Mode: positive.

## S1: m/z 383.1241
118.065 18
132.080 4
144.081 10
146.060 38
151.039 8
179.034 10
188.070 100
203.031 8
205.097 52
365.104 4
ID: By mass alone: 151.039 C8H7O3+, 144.081 C10H10N+, 118.065 C8H8N+. Observed at 2.3 min.

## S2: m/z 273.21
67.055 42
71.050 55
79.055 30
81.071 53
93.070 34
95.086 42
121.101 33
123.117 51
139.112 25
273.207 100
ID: By mass alone: 123.117 C9H15+, 95.086 C7H11+. Observed at 2.3 min.

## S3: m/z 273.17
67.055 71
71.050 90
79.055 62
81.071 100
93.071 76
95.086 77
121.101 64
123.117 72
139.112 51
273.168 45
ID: By mass alone: 139.112 C9H15O+, 123.117 C9H15+, 121.101 C9H13+, 95.086 C7H11+, 93.071 C7H9+. Observed at 2.3 min.

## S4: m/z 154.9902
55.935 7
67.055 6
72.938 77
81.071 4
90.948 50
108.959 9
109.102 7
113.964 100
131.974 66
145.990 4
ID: Likely inorganic or metal-containing ion. Observed at 2.4 min.

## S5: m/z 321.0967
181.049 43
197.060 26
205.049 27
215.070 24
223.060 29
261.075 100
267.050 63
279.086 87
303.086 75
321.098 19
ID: Not annotated. Observed at 2.4 min.

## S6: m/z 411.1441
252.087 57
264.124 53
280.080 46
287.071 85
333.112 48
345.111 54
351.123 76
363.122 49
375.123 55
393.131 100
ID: Unassigned. Observed at 2.4 min.

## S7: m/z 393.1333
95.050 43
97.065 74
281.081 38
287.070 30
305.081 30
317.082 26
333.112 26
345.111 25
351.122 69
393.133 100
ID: By mass alone: 97.065 C6H9O+, 95.050 C6H7O+. Observed at 2.4 min.

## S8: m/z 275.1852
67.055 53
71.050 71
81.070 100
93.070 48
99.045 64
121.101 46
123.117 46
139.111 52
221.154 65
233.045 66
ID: By mass alone: 123.117 C9H15+, 99.045 C5H7O2+, 81.070 C6H9+, 67.055 C5H7+. Observed at 2.4 min.

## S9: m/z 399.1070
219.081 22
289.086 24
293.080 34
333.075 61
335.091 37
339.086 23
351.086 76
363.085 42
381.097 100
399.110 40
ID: Unassigned. Observed at 2.4 min.

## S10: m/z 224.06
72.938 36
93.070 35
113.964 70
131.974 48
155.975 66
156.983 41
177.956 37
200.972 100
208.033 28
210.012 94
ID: By mass alone: 93.070 C7H9+. Observed at 2.5 min.

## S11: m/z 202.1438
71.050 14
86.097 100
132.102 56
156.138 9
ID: By mass alone: 156.138 C9H18NO+, 132.102 C6H14NO2+, 86.097 C5H12N+. Commonly read as 86.097 (leucine or isoleucine immonium), though other structures fit. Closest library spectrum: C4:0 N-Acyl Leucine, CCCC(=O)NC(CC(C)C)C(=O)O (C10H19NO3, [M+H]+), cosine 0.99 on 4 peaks; too weak to name it. Observed at 2.5 min.

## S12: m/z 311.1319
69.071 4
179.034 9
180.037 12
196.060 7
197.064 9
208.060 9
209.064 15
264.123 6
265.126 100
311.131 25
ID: Ion formula C15H20NO6+; adduct and structure open. The selected precursor is its M+1 isotope peak. Observed at 2.5 min.

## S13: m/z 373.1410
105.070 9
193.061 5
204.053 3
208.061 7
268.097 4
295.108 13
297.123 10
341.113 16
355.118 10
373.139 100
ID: By mass alone: 105.070 C8H9+. Observed at 2.5 min.

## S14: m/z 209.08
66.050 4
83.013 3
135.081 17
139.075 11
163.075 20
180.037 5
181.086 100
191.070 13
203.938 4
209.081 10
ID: By mass alone: 135.081 C9H11O+. Observed at 2.5 min.

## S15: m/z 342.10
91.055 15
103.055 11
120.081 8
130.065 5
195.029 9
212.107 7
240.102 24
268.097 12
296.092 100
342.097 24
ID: By mass alone: 130.065 C9H8N+, 120.081 C8H10N+, 103.055 C8H7+, 91.055 C7H7+. Commonly read as 91.055 (benzyl or tropylium), though other structures fit. Observed at 2.6 min.

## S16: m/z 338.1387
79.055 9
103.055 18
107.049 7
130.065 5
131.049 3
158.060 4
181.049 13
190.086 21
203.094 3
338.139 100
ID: By mass alone: 131.049 C9H7O+, 130.065 C9H8N+, 107.049 C7H7O+, 103.055 C8H7+. Commonly read as 130.065 (indole methylene), though other structures fit. Observed at 2.6 min.

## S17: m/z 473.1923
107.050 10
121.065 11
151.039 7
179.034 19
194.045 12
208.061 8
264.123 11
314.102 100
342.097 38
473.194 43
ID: By mass alone: 121.065 C8H9O+, 107.050 C7H7O+. Observed at 2.6 min.

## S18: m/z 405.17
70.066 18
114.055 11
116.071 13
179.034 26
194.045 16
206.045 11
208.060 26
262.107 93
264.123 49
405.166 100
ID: By mass alone: 116.071 C5H10NO2+, 114.055 C5H8NO2+. Observed at 2.6 min.

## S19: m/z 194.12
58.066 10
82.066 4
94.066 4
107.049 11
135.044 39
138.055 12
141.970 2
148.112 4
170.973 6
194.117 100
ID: By mass alone: 94.066 C6H8N+, 82.066 C5H8N+. Observed at 2.6 min.

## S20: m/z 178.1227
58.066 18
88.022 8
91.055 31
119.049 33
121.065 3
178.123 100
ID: By mass alone: 121.065 C8H9O+, 91.055 C7H7+. Commonly read as 91.055 (benzyl or tropylium), though other structures fit. Observed at 2.7 min.

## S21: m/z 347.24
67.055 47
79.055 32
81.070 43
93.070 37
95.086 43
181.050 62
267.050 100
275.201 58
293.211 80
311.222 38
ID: By mass alone: 95.086 C7H11+, 93.070 C7H9+, 81.070 C6H9+. Observed at 2.7 min.

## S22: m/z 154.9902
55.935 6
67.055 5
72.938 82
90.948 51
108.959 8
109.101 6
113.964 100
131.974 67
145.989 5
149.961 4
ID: Likely inorganic or metal-containing ion. Observed at 2.7 min.

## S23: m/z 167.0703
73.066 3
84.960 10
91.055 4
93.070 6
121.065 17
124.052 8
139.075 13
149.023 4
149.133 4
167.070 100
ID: By mass alone: 121.065 C8H9O+, 93.070 C7H9+, 91.055 C7H7+. Commonly read as 91.055 (benzyl or tropylium), though other structures fit. Observed at 2.7 min.

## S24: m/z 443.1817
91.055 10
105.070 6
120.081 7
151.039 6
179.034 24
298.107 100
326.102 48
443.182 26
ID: By mass alone: 151.039 C8H7O3+, 120.081 C8H10N+, 105.070 C8H9+, 91.055 C7H7+. Observed at 2.8 min.

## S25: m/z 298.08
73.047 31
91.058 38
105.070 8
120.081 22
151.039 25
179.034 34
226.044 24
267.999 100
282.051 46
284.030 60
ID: By mass alone: 120.081 C8H10N+, 105.070 C8H9+. Commonly read as 120.081 (phenylalanine immonium), though other structures fit. Observed at 2.8 min.

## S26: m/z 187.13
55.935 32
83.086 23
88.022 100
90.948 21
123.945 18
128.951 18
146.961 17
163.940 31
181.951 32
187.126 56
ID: Likely inorganic or metal-containing ion. Observed at 2.9 min.

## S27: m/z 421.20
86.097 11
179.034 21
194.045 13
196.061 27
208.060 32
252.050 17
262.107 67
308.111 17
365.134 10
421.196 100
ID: By mass alone: 86.097 C5H12N+. Commonly read as 86.097 (leucine or isoleucine immonium), though other structures fit. Observed at 3.0 min.

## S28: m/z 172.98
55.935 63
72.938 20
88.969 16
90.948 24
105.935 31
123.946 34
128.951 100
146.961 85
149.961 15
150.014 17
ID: Likely inorganic or metal-containing ion. Observed at 3.0 min.

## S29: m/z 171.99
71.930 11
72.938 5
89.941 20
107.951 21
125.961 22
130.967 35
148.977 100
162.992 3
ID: Likely inorganic or metal-containing ion. Observed at 3.0 min.

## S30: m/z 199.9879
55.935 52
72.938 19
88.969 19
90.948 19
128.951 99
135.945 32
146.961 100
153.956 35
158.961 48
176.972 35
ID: Likely inorganic or metal-containing ion. Observed at 3.0 min.

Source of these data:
Species: Epicoccum nigrum
MS platform: Q Exactive Plus
Preparation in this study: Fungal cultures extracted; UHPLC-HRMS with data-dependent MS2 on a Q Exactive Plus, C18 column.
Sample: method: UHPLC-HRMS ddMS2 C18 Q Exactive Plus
Study: environmental fungi dataset 01
Tags: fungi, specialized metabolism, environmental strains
